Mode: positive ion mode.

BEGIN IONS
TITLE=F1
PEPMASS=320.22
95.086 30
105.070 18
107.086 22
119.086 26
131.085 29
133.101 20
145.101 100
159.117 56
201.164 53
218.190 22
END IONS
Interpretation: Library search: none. Formula: undetermined. Fragments with one fitting formula: 131.085 C10H11+, 119.086 C9H11+, 107.086 C8H11+, 105.070 C8H9+, 95.086 C7H11+. Retention 3.9 min.

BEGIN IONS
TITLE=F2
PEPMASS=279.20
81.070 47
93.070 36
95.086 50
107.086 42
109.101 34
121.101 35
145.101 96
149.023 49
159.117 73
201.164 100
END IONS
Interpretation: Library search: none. Formula: undetermined. Retention 3.9 min.

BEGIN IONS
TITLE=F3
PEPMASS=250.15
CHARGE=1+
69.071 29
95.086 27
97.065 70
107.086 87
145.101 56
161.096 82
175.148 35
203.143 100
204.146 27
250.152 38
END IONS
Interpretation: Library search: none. Formula: undetermined. Retention 4.0 min.

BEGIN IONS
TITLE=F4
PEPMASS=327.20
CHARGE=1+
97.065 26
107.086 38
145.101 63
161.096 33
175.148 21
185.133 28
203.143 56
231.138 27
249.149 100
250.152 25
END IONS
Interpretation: Likely formula C17H24O5 ([M+NH4]+, ion C17H28NO5+). The selected precursor is its M+1 isotope peak. Retention 4.0 min.

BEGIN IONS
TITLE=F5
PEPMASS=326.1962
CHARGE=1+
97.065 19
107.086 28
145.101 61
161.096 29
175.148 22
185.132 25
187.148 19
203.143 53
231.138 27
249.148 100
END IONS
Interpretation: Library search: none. Formula: undetermined. Fragments with one fitting formula: 107.086 C8H11+, 97.065 C6H9O+. Retention 4.0 min.

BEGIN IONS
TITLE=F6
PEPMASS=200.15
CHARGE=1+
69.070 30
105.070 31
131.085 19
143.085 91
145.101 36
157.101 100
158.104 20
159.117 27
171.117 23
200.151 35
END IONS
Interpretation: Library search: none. Formula: undetermined. Retention 4.1 min.

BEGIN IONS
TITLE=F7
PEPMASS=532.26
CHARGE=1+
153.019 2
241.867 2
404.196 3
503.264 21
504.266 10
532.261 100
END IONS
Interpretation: Ion formula probably C27H40NaO9+. The selected precursor is its M+1 isotope peak. Retention 4.2 min.

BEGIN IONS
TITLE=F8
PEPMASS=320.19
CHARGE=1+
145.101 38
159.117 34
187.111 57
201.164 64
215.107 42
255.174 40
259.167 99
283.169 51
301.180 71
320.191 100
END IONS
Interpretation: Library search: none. Formula: undetermined. Retention 4.2 min.

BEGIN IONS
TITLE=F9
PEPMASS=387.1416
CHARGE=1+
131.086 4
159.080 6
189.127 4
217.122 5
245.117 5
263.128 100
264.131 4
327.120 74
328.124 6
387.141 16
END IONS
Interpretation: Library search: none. Formula: undetermined. Retention 4.2 min.

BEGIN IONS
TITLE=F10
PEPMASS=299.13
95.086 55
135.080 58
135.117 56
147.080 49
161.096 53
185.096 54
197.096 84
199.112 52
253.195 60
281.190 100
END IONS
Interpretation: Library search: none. Formula: undetermined. Fragments with one fitting formula: 135.117 C10H15+, 95.086 C7H11+. Retention 4.3 min.

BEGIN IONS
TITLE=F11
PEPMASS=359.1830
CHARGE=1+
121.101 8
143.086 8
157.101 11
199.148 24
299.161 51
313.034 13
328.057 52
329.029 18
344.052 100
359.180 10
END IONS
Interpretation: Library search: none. Formula: undetermined. Fragments with one fitting formula: 157.101 C12H13+, 143.086 C11H11+. Retention 4.3 min.

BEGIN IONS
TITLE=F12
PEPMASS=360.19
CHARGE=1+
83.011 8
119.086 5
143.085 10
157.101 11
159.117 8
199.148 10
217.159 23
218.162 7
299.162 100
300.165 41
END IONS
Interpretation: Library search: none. Formula: undetermined. Fragments with one fitting formula: 157.101 C12H13+, 143.085 C11H11+. Retention 4.4 min.

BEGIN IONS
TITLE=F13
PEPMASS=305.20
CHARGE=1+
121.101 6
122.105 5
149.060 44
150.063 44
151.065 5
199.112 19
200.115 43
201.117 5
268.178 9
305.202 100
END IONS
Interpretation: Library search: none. Formula: undetermined. Retention 4.5 min.

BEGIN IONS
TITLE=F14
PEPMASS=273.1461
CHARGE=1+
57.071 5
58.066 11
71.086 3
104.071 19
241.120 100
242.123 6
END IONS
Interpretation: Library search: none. Formula: undetermined. Fragments with one fitting formula: 104.071 C4H10NO2+. Retention 4.5 min.

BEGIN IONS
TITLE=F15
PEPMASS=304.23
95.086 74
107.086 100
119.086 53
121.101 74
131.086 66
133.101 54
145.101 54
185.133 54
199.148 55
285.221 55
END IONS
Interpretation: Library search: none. Formula: undetermined. Fragments with one fitting formula: 95.086 C7H11+. Retention 4.7 min.

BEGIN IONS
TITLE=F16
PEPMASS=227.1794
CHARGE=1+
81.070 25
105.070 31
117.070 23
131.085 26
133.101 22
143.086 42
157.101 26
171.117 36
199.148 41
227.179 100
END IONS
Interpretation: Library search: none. Formula: undetermined. Fragments with one fitting formula: 171.117 C13H15+, 157.101 C12H13+, 143.086 C11H11+, 131.085 C10H11+, 117.070 C9H9+, 105.070 C8H9+, 81.070 C6H9+. Retention 4.7 min.

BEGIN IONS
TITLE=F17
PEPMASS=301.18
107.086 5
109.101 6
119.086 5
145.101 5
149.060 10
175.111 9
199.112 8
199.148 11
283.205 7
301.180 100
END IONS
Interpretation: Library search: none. Formula: undetermined. Fragments with one fitting formula: 119.086 C9H11+, 109.101 C8H13+, 107.086 C8H11+. Retention 4.8 min.

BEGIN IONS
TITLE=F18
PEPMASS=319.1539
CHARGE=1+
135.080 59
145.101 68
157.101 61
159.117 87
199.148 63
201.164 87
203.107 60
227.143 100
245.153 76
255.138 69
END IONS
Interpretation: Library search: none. Formula: undetermined. Fragments with one fitting formula: 157.101 C12H13+, 135.080 C9H11O+. Retention 4.8 min.

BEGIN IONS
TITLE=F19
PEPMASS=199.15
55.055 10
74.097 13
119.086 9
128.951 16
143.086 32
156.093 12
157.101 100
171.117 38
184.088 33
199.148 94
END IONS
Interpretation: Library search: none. Formula: undetermined. Fragments with one fitting formula: 157.101 C12H13+, 143.086 C11H11+, 119.086 C9H11+, 55.055 C4H7+. Retention 5.0 min.

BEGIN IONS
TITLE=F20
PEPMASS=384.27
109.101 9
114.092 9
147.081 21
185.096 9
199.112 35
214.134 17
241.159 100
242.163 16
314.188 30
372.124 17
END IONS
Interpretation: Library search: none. Formula: undetermined. Fragments with one fitting formula: 114.092 C6H12NO+, 109.101 C8H13+. Retention 5.0 min.

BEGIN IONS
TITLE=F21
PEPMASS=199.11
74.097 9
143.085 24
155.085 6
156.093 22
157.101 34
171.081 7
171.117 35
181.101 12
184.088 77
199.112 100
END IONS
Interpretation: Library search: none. Formula: undetermined. Fragments with one fitting formula: 171.117 C13H15+, 157.101 C12H13+, 155.085 C12H11+, 143.085 C11H11+, 74.097 C4H12N+. Retention 5.0 min.

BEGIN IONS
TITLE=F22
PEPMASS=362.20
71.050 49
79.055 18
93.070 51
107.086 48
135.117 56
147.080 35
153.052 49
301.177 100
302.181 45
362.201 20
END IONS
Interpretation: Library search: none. Formula: undetermined. Fragments with one fitting formula: 135.117 C10H15+, 107.086 C8H11+, 93.070 C7H9+, 79.055 C6H7+, 71.050 C4H7O+. Retention 5.0 min.

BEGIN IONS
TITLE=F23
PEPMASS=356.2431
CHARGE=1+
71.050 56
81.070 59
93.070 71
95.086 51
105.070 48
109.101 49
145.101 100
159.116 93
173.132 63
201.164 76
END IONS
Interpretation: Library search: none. Formula: undetermined. Fragments with one fitting formula: 109.101 C8H13+, 105.070 C8H9+, 95.086 C7H11+, 93.070 C7H9+, 81.070 C6H9+, 71.050 C4H7O+. Retention 5.0 min.

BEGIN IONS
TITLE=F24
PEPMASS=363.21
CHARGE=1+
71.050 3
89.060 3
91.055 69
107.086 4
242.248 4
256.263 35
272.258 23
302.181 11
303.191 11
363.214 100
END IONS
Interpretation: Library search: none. Formula: undetermined. Fragments with one fitting formula: 107.086 C8H11+, 91.055 C7H7+. Retention 5.1 min.

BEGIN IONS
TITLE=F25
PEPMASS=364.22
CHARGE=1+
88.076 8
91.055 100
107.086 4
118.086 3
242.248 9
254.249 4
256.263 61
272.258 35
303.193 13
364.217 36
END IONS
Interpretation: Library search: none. Formula: undetermined. Fragments with one fitting formula: 91.055 C7H7+, 88.076 C4H10NO+. Retention 5.1 min.

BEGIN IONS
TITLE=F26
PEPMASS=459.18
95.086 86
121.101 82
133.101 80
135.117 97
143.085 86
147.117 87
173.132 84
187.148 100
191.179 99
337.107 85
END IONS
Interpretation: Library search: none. Formula: undetermined. Fragments with one fitting formula: 173.132 C13H17+, 147.117 C11H15+, 143.085 C11H11+, 135.117 C10H15+, 95.086 C7H11+. Retention 5.2 min.

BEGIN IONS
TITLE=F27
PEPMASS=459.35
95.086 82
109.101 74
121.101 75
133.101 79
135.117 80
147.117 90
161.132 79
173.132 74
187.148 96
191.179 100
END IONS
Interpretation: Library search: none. Formula: undetermined. Fragments with one fitting formula: 173.132 C13H17+, 161.132 C12H17+, 147.117 C11H15+, 135.117 C10H15+, 109.101 C8H13+, 95.086 C7H11+. Retention 5.2 min.

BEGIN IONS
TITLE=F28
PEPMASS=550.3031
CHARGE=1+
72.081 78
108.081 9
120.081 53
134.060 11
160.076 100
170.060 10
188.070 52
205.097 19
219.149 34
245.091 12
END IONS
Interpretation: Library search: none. Formula: undetermined. Fragments with one fitting formula: 120.081 C8H10N+, 108.081 C7H10N+, 72.081 C4H10N+. Retention 5.2 min.

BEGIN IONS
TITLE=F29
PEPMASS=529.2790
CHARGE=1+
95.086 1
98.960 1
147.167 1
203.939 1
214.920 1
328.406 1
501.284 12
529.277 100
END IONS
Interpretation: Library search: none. Formula: undetermined. Fragments with one fitting formula: 95.086 C7H11+. Retention 5.2 min.

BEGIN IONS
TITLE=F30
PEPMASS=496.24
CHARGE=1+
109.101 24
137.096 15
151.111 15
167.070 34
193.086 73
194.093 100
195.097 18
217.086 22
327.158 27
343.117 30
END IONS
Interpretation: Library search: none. Formula: undetermined. Fragments with one fitting formula: 137.096 C9H13O+, 109.101 C8H13+. Retention 5.3 min.

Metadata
Species: Euphorbiaceae
Instrument: Q-Exactive Plus
Preparation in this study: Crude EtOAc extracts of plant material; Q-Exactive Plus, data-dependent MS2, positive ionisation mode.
Run details: setting: New Caledonia; extract: ethyl acetate; method: Q-Exactive Plus, ddMS2, positive mode; material: plant crude extract
Title: New Caledonian Euphorbiaceae part1
